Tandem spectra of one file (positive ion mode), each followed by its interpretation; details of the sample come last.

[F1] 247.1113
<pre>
56.050: 36 <C3H6N+>
70.066: 36 <C4H8N+>
72.082: 26 <C4H10N+>
84.081: 29 <C5H10N+>
86.097: 79 <C5H12N+>
88.040: 25 <C3H6NO2+>
104.053: 68 <C4H10NS+>
116.071: 100 <C5H10NO2+>
132.102: 45 <C6H14NO2+>
141.103: 28 <C7H13N2O+>
166.087: 28 <C9H12NO2+ loss of CH7NOS>
201.124: 26 <C9H17N2O3+ loss of CH2S>
212.093: 20
247.110: 22 <C10H19N2O3S+ precursor>
</pre>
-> Tentatively Methionylproline, CSCCC(N)C(=O)N1CCCC1C(=O)O or a related isomer (C10H18N2O3S, [M+H]+). It comes off at 38 s.
Possible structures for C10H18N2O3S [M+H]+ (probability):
- Methionylproline, CSCCC(N)C(=O)N1CCCC1C(=O)O 69%
- other 31%

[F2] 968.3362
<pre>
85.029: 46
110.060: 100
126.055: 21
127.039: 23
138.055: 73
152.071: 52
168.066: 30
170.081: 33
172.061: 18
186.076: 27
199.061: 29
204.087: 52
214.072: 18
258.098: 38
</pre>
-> Low-mass fragments fit 172.061 C7H10NO4+, 168.066 C8H10NO3+, 152.071 C8H10NO2+, 138.055 C7H8NO2+, 127.039 C6H7O3+, 126.055 C6H8NO2+, 110.060 C6H8NO+, 85.029 C4H5O2+. It comes off at 162 s.

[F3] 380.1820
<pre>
70.066: 5 <C4H8N+>
86.097: 21 <C5H12N+>
101.071: 5 <C4H9N2O+>
120.045: 100 <C7H6NO+>
181.099: 3
187.144: 24 <C9H19N2O2+>
198.112: 7 <C10H16NO3+>
215.138: 4
243.134: 5 <C11H19N2O4+>
332.056: 3
</pre>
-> Likely formula C18H25N3O6 ([M+H]+, ion C18H26N3O6+). It comes off at 170 s.

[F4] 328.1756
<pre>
70.066: 10 <C4H8N+>
83.086: 6 <C6H11+>
84.081: 6 <C5H10N+>
126.092: 6 <C7H12NO+>
158.140: 5
163.112: 15 <C11H15O+>
174.207: 5
175.112: 8 <C12H15O+>
185.080: 6
192.139: 9 <C12H18NO+>
198.149: 18 <C11H20NO2+>
210.149: 100 <C12H20NO2+>
211.153: 6
280.154: 10 <C15H22NO4+ loss of CH4O2>
</pre>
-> Best ion formula, uncertain: C16H26NO6+. It comes off at 175 s.

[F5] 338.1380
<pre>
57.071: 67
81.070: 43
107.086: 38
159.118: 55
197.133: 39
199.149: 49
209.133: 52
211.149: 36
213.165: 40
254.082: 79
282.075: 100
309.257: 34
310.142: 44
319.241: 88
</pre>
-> Mass differences fit C4H8 to 282.075. Low-mass fragments fit 107.086 C8H11+, 81.070 C6H9+. It comes off at 293 s.

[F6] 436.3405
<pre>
81.070: 71 <C6H9+>
95.086: 100 <C7H11+>
107.086: 58 <C8H11+>
121.101: 55 <C9H13+>
147.118: 46 <C11H15+>
149.097: 46 <C10H13O+>
159.117: 74 <C12H15+>
277.703: 47
342.025: 57
</pre>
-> Best ion formula, uncertain: C26H46NO4+. This scan alone may not settle the call. It comes off at 314 s.
Possible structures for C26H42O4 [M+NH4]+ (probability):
- COC(=O)CC(C)C1CCC2C3CCC4CC(OC(C)=O)CCC4(C)C3CCC12C (in silico) 7%
- Maxacalcitol, C=C1C(=CC=C2CCCC3(C)C2CCC3C(C)OCCC(C)(C)O)CC(O)CC1O 4%
- COC(=O)CCC(C)C1CCC2C3CCC4CC(OC)CCC4(C)C3CC(=O)C12C 3%
- COC(=O)C(CCC1CCC2C3CCC4CCCCC4(C)C3CCC12C)C(=O)OC 3%
- other 83%

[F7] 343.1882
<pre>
81.070: 10 <C6H9+>
85.065: 13 <C5H9O+>
93.070: 6 <C7H9+>
95.086: 10 <C7H11+>
109.101: 7 <C8H13+>
119.085: 6 <C9H11+>
121.101: 6 <C9H13+>
133.101: 10 <C10H13+>
135.117: 13 <C10H15+>
161.133: 15 <C12H17+>
175.148: 8 <C13H19+>
215.179: 6
319.159: 9
343.188: 100 <C19H28NaO4+ precursor>
</pre>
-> Best ion formula, uncertain: C19H28NaO4+. Another ion of the same compound would help confirm this. It comes off at 320 s.

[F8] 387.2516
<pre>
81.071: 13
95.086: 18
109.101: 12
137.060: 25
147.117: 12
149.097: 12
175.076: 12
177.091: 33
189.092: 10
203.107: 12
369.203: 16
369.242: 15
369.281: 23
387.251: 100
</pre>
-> Mass differences fit H2O to 369.242. Low-mass fragments fit 149.097 C10H13O+, 147.117 C11H15+, 109.101 C8H13+, 95.086 C7H11+, 81.071 C6H9+. It comes off at 349 s.

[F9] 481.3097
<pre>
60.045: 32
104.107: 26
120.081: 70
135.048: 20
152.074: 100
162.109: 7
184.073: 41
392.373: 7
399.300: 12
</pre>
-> Low-mass fragments fit 120.081 C8H10N+, 104.107 C5H14NO+. Possible markers: 120.081 (phenylalanine immonium), 104.107 (choline). Candidate ion formulas, none certain: C26H45N2O4S+, score 0.26. It comes off at 356 s.

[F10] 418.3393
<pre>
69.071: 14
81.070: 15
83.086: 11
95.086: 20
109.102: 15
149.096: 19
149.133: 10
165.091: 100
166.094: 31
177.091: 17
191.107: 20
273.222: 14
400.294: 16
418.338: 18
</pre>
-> Best ion formula, uncertain: C27H45O3+. What was isolated is the M+1 isotope of that ion. It comes off at 388 s.

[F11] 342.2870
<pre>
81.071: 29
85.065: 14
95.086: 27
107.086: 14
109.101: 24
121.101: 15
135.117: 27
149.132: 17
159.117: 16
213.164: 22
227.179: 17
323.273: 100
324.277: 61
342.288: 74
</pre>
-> Best ion formula, uncertain: C24H37O+. What was isolated is the M+1 isotope of that ion. It comes off at 406 s.

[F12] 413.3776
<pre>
55.055: 6 <C4H7+>
55.969: 4
69.071: 13 <C5H9+>
95.086: 11 <C7H11+>
96.997: 6
97.102: 8 <C7H13+>
111.117: 5 <C8H15+>
149.096: 100 <C10H13O+>
190.153: 6
</pre>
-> Likely formula C29H48O ([M+H]+, ion C29H49O+). It comes off at 495 s.
Possible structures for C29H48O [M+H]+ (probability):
- CC(C)=CCCC(C)CCCC(C)CCCC1(C)CCc2c(C)cc(C)c(C)c2O1 (in silico) 10%
- other 90%

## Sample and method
Species: Rattus norvegicus
Acquired on: Q Exactive
Sleep: ad libitum
Latitude and longitude as deposited: 42.06 N, 87.67 W
Method: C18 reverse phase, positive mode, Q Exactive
Extract: methanol-water methanol-water (1:1)
Treatment: prebiotic diet (GOS and polydextrose)
Time: time point 3
Material: feces
Strain: Sprague Dawley
Data set: ONR Primary - Stool and Plasma
Keywords: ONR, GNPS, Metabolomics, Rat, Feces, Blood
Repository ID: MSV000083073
